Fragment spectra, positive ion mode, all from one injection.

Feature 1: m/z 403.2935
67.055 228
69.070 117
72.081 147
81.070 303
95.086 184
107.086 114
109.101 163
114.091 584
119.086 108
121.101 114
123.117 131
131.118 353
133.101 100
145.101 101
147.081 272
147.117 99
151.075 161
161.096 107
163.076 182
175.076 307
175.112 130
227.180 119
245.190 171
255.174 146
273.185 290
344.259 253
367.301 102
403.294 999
Best ion formula, uncertain: C24H39N2O3+. RT 4.6 min.
Assigned peaks: 67.055 C5H7+; 69.070 C5H9+; 72.081 C4H10N+; 81.070 C6H9+; 95.086 C7H11+; 107.086 C8H11+; 109.101 C8H13+; 114.091 C6H12NO+; 119.086 C9H11+; 123.117 C9H15+; 131.118 C6H15N2O+; 133.101 C10H13+; 145.101 C11H13+; 147.081 C10H11O+; 147.117 C11H15+; 151.075 C9H11O2+; 161.096 C11H13O+; 163.076 C10H11O2+; 175.076 C11H11O2+; 175.112 C12H15O+; 227.180 C17H23+ loss of C7H16N2O3; 245.190 C17H25O+ loss of C7H14N2O2; 255.174 C18H23O+ loss of C6H16N2O2; 273.185 C18H25O2+ loss of C6H14N2O; 344.259 C22H34NO2+ loss of C2H5NO; 403.294 C24H39N2O3+ precursor

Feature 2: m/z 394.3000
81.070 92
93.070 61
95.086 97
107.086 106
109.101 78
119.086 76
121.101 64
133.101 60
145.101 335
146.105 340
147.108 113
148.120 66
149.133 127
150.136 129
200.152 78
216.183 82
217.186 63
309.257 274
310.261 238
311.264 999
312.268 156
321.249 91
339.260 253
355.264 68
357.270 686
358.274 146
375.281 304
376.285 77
Fragments with one fitting formula: 149.133 C11H17+, 145.101 C11H13+, 133.101 C10H13+, 119.086 C9H11+, 109.101 C8H13+, 107.086 C8H11+, 95.086 C7H11+, 93.070 C7H9+, 81.070 C6H9+. RT 4.8 min.

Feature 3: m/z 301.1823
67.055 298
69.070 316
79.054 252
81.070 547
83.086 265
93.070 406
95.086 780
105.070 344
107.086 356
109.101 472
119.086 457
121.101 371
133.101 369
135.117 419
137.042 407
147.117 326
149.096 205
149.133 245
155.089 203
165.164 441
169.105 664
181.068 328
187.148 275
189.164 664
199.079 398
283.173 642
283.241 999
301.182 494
Mass differences fit H2O to 283.173. Fragments with one fitting formula: 165.164 C12H21+, 149.133 C11H17+, 135.117 C10H15+, 109.101 C8H13+, 107.086 C8H11+, 95.086 C7H11+, 93.070 C7H9+, 83.086 C6H11+, 81.070 C6H9+, 79.054 C6H7+, 69.070 C5H9+, 67.055 C5H7+. RT 4.6 min.

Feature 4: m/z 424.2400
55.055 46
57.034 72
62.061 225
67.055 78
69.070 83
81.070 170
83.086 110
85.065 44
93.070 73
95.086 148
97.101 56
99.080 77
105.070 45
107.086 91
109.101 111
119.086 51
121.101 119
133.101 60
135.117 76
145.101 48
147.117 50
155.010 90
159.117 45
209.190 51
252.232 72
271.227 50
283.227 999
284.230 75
Fragments with one fitting formula: 147.117 C11H15+, 135.117 C10H15+, 133.101 C10H13+, 119.086 C9H11+, 109.101 C8H13+, 107.086 C8H11+, 97.101 C7H13+, 95.086 C7H11+, 93.070 C7H9+, 83.086 C6H11+, 81.070 C6H9+, 69.070 C5H9+, 67.055 C5H7+, 62.061 C2H8NO+, 57.034 C3H5O+. RT 4.5 min.

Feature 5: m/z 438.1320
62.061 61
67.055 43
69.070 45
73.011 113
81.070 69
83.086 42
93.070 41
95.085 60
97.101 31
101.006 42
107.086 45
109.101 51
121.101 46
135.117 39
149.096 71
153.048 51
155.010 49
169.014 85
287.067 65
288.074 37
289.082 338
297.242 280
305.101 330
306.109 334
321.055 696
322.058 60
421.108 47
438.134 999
Tentative formulas, best first: C19H24N3O7S+ (score 0.74, explains 85%); C21H25ClNO7+ (score 0.10, explains 84%). If right, neutral C19H23N3O7S, [M+H]+. Under C19H24N3O7S+: main product ions: 421.108 C19H21N2O7S+, 321.055 C14H13N2O5S+, 306.109 C14H16N3O5+, 305.101 C16H17O6+, 289.082 C14H13N2O5+, 287.067 C14H11N2O5+, 169.014 C7H5O5+, 153.048 C7H9N2S+, 149.096 C10H13O+, 135.117 C10H15+, 109.101 C8H13+, 107.086 C8H11+, 101.006 C4H5OS+, 97.101 C7H13+, 95.085 C7H11+, 93.070 C7H9+, 83.086 C6H11+, 81.070 C6H9+, 73.011 C3H5S+, 69.070 C5H9+, 67.055 C5H7+, 62.061 C2H8NO+. RT 4.7 min.

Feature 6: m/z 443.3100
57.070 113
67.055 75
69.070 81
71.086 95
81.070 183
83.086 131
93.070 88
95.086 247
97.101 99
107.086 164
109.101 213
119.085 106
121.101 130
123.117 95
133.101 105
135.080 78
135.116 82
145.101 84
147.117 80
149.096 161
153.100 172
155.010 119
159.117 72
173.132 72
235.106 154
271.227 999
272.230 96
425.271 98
Fragments with one fitting formula: 173.132 C13H17+, 159.117 C12H15+, 147.117 C11H15+, 145.101 C11H13+, 135.116 C10H15+, 133.101 C10H13+, 123.117 C9H15+, 119.085 C9H11+, 109.101 C8H13+, 107.086 C8H11+, 97.101 C7H13+, 95.086 C7H11+, 93.070 C7H9+, 83.086 C6H11+, 81.070 C6H9+, 71.086 C5H11+, 69.070 C5H9+, 67.055 C5H7+, 57.070 C4H9+. RT 4.5 min.

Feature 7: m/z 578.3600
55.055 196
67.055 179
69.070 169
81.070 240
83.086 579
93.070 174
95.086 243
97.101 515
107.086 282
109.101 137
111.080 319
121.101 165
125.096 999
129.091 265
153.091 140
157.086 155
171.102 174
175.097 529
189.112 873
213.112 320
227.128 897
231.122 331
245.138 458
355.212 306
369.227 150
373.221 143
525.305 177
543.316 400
Fragments with one fitting formula: 109.101 C8H13+, 107.086 C8H11+, 97.101 C7H13+, 95.086 C7H11+, 93.070 C7H9+, 83.086 C6H11+, 81.070 C6H9+, 69.070 C5H9+, 67.055 C5H7+, 55.055 C4H7+. RT 4.8 min.

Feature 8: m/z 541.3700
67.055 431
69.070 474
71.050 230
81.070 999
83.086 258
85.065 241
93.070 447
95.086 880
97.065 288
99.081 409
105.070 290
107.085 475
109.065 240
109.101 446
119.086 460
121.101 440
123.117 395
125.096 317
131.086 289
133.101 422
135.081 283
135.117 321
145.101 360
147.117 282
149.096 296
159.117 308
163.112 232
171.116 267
Fragments with one fitting formula: 159.117 C12H15+, 147.117 C11H15+, 145.101 C11H13+, 135.117 C10H15+, 133.101 C10H13+, 131.086 C10H11+, 123.117 C9H15+, 119.086 C9H11+, 109.101 C8H13+, 107.085 C8H11+, 105.070 C8H9+, 95.086 C7H11+, 93.070 C7H9+, 83.086 C6H11+, 81.070 C6H9+, 71.050 C4H7O+, 69.070 C5H9+, 67.055 C5H7+. Tentative formulas, best first: C34H53O3S+ (score 0.15, explains 100%). RT 4.8 min.

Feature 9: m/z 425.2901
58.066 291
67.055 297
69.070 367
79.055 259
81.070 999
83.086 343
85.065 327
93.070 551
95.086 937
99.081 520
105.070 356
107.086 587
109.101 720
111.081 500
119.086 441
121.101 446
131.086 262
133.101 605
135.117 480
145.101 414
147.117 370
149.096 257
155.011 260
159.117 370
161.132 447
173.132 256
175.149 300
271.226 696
Likely formula C24H40O6 ([M+H]+, ion C24H41O6+). RT 4.6 min.
Assigned peaks: 67.055 C5H7+; 69.070 C5H9+; 79.055 C6H7+; 81.070 C6H9+; 83.086 C6H11+; 85.065 C5H9O+; 93.070 C7H9+; 95.086 C7H11+; 99.081 C6H11O+; 105.070 C8H9+; 107.086 C8H11+; 109.101 C8H13+; 111.081 C7H11O+; 119.086 C9H11+; 131.086 C10H11+; 133.101 C10H13+; 135.117 C10H15+; 145.101 C11H13+; 147.117 C11H15+; 149.096 C10H13O+; 159.117 C12H15+; 161.132 C12H17+; 173.132 C13H17+; 175.149 C13H19+; 271.226 C16H31O3+ loss of C8H10O3
Ranked candidates for C24H40O6 [M+H]+: muqubilone, CC(=O)CCCC(C)(C)C(=O)CCC(C)=CCCC1(C)CCC(C(C)C(=O)O)OO1 (0.23); CCC1C(CCCCCCC2(C)CC(C)(CC(=O)O)OO2)C2C(O)C(O)C=C(C)C12 (0.04); something else (0.73)

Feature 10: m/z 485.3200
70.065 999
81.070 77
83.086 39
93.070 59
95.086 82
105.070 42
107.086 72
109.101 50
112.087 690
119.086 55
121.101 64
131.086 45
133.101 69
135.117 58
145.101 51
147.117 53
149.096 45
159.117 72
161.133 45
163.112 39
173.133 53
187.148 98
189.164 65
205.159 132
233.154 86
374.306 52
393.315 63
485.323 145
Fragments with one fitting formula: 173.133 C13H17+, 159.117 C12H15+, 147.117 C11H15+, 145.101 C11H13+, 135.117 C10H15+, 133.101 C10H13+, 119.086 C9H11+, 107.086 C8H11+, 95.086 C7H11+, 93.070 C7H9+, 81.070 C6H9+, 70.065 C4H8N+. Often a marker: 70.065 (proline immonium); isomers are possible. RT 4.6 min.

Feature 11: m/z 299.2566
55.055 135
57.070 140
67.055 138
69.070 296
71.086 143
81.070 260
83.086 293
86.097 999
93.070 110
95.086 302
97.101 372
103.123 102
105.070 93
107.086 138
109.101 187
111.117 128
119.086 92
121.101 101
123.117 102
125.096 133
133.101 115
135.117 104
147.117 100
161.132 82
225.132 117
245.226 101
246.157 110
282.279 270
Mass differences fit 3 H2O to 245.226. Fragments with one fitting formula: 123.117 C9H15+, 111.117 C8H15+, 109.101 C8H13+, 97.101 C7H13+, 95.086 C7H11+, 93.070 C7H9+, 86.097 C5H12N+, 83.086 C6H11+, 81.070 C6H9+, 71.086 C5H11+, 69.070 C5H9+, 67.055 C5H7+, 57.070 C4H9+, 55.055 C4H7+. Often a marker: 86.097 (leucine or isoleucine immonium); isomers are possible. RT 4.7 min.

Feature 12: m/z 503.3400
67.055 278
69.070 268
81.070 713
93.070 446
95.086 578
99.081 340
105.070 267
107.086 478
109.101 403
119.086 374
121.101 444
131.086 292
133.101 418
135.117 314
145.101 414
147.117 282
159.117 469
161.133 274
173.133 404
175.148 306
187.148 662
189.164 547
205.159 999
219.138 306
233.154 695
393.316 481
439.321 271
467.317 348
The ion is C30H47O6+. A better scan would help confirm this. RT 4.6 min.
Assigned peaks: 67.055 C5H7+; 69.070 C5H9+; 81.070 C6H9+; 93.070 C7H9+; 95.086 C7H11+; 99.081 C6H11O+; 105.070 C8H9+; 107.086 C8H11+; 109.101 C8H13+; 119.086 C9H11+; 131.086 C10H11+; 133.101 C10H13+; 135.117 C10H15+; 145.101 C11H13+; 147.117 C11H15+; 159.117 C12H15+; 161.133 C12H17+; 173.133 C13H17+; 175.148 C13H19+; 187.148 C14H19+; 189.164 C14H21+; 205.159 C14H21O+; 219.138 C14H19O2+; 233.154 C15H21O2+; 393.316 C28H41O+ loss of C2H6O5; 439.321 C29H43O3+ loss of CH2O2 + H2O; 467.317 C30H43O4+ loss of 2 H2O

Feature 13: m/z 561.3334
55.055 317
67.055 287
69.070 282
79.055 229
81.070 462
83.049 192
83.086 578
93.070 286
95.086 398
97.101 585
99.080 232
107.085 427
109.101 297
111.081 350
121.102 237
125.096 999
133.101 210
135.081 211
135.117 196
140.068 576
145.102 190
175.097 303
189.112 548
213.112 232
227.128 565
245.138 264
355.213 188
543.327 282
Fragments with one fitting formula: 145.102 C11H13+, 135.117 C10H15+, 133.101 C10H13+, 109.101 C8H13+, 107.085 C8H11+, 97.101 C7H13+, 95.086 C7H11+, 93.070 C7H9+, 83.086 C6H11+, 81.070 C6H9+, 79.055 C6H7+, 69.070 C5H9+, 67.055 C5H7+, 55.055 C4H7+. Tentative formulas, best first: C32H50O6P+ (score 0.43, explains 94%). RT 4.6 min.

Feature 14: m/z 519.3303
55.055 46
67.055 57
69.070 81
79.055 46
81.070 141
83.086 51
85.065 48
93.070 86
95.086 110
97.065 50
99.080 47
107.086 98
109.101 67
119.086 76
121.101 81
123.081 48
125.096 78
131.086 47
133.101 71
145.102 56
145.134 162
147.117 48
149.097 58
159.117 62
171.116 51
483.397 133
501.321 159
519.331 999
Mass differences fit H2O to 501.321. Fragments with one fitting formula: 171.116 C13H15+, 159.117 C12H15+, 149.097 C10H13O+, 147.117 C11H15+, 145.102 C11H13+, 133.101 C10H13+, 131.086 C10H11+, 119.086 C9H11+, 109.101 C8H13+, 107.086 C8H11+, 95.086 C7H11+, 93.070 C7H9+, 83.086 C6H11+, 81.070 C6H9+, 79.055 C6H7+, 69.070 C5H9+, 67.055 C5H7+, 55.055 C4H7+. Tentative formulas, best first: C25H47N2O9+ (score 0.08, explains 94%). RT 4.5 min.

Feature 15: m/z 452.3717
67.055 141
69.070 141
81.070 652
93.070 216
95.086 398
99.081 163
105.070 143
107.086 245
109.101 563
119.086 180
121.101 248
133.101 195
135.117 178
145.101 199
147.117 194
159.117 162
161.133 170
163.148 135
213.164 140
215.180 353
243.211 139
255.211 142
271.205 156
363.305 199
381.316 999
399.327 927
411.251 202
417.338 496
Likely formula C27H46O4 ([M+NH4]+, ion C27H50NO4+). Class: Steroids and steroid derivatives. RT 4.8 min.
Assigned peaks: 67.055 C5H7+; 69.070 C5H9+; 81.070 C6H9+; 93.070 C7H9+; 95.086 C7H11+; 99.081 C6H11O+; 105.070 C8H9+; 107.086 C8H11+; 109.101 C8H13+; 119.086 C9H11+; 133.101 C10H13+; 135.117 C10H15+; 145.101 C11H13+; 147.117 C11H15+; 159.117 C12H15+; 161.133 C12H17+; 163.148 C12H19+; 213.164 C16H21+; 215.180 C16H23+; 243.211 C18H27+; 363.305 C27H39+ loss of H11NO4; 381.316 C27H41O+ loss of H9NO3; 399.327 C27H43O2+ loss of 2 H2O + NH3; 417.338 C27H45O3+ loss of H2O + NH3
Ranked candidates for C27H46O4 [M+NH4]+: 3alpha,7alpha,12alpha-trihydroxy-5beta-cholestan-26-al, CC(C=O)CCCC(C)C1CCC2C3C(O)CC4CC(O)CCC4(C)C3CC(O)C12C (0.12); 5-Cholestene-3beta,7alpha,12alpha,25-tetrol, CC(CCCC(C)(C)O)C1CCC2C3C(O)C=C4CC(O)CCC4(C)C3CC(O)C12C (0.04); CC(CCC(O)C(C)(C)O)C1CCC2C3C(O)CC4CC(=O)CCC4(C)C3CCC12C (0.03); something else (0.81)

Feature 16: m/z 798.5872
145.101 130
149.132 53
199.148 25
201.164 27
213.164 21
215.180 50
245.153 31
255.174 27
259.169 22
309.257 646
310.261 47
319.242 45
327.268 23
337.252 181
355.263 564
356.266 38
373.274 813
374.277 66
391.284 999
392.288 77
[2M+NH4]+ of C24H38O4; probably 12-Ketolithocholic acid, CC(CCC(=O)O)C1CCC2C3CCC4CC(O)CCC4(C)C3CC(=O)C12C or a near isomer. Class: Steroids and steroid derivatives. This ion alone may not settle the call. RT 4.7 min.
Assigned peaks: 145.101 C11H13+; 149.132 C11H17+; 215.180 C16H23+; 309.257 C23H33+; 319.242 C24H31+; 337.252 C24H33O+; 355.263 C24H35O2+; 373.274 C24H37O3+; 391.284 C24H39O4+

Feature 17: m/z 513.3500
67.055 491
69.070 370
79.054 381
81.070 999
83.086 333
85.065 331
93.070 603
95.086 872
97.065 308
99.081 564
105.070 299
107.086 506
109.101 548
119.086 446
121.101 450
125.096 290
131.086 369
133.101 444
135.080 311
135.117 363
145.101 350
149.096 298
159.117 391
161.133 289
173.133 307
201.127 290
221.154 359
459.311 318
Fragments with one fitting formula: 173.133 C13H17+, 161.133 C12H17+, 159.117 C12H15+, 145.101 C11H13+, 135.117 C10H15+, 133.101 C10H13+, 131.086 C10H11+, 119.086 C9H11+, 109.101 C8H13+, 107.086 C8H11+, 105.070 C8H9+, 95.086 C7H11+, 93.070 C7H9+, 83.086 C6H11+, 81.070 C6H9+, 79.054 C6H7+, 69.070 C5H9+, 67.055 C5H7+. RT 4.7 min.

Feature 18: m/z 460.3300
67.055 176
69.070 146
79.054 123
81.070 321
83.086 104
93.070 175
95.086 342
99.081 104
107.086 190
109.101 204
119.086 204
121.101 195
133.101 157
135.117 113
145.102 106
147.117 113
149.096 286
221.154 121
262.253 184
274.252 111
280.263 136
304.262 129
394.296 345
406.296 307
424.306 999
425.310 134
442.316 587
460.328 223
Best ion formula, uncertain: C24H46NO7+. A better scan would help confirm this. RT 4.7 min.
Assigned peaks: 67.055 C5H7+; 69.070 C5H9+; 79.054 C6H7+; 81.070 C6H9+; 83.086 C6H11+; 93.070 C7H9+; 95.086 C7H11+; 99.081 C6H11O+; 107.086 C8H11+; 109.101 C8H13+; 119.086 C9H11+; 133.101 C10H13+; 135.117 C10H15+; 145.102 C11H13+; 147.117 C11H15+; 149.096 C10H13O+; 221.154 C14H21O2+; 262.253 C18H32N+ loss of C6H14O7; 280.263 C18H34NO+ loss of C6H12O6; 394.296 C23H40NO4+ loss of CH6O3; 406.296 C24H40NO4+ loss of 3 H2O; 424.306 C24H42NO5+ loss of 2 H2O; 442.316 C24H44NO6+ loss of H2O; 460.328 C24H46NO7+ precursor

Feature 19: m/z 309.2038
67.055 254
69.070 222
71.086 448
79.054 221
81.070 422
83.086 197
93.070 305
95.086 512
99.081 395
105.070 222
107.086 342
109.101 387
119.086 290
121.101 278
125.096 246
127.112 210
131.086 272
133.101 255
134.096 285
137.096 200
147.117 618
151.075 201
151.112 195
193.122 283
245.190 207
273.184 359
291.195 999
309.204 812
Mass differences fit H2O to 291.195, 2 H2O to 273.184. Fragments with one fitting formula: 134.096 C9H12N+, 109.101 C8H13+, 107.086 C8H11+, 105.070 C8H9+, 95.086 C7H11+, 93.070 C7H9+, 83.086 C6H11+, 81.070 C6H9+, 79.054 C6H7+, 71.086 C5H11+, 69.070 C5H9+, 67.055 C5H7+. RT 4.7 min.

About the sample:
Organism or sample type: Homo sapiens
Instrument: Q Exactive
Preparation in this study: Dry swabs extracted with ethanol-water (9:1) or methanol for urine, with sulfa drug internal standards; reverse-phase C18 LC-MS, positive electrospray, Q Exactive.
Clinical group: healthy
Method: C18 positive ESI, Q Exactive
Material: feces
Extract: ethanol-water (9:1)
Study: Amerindians UrbanizationGradient
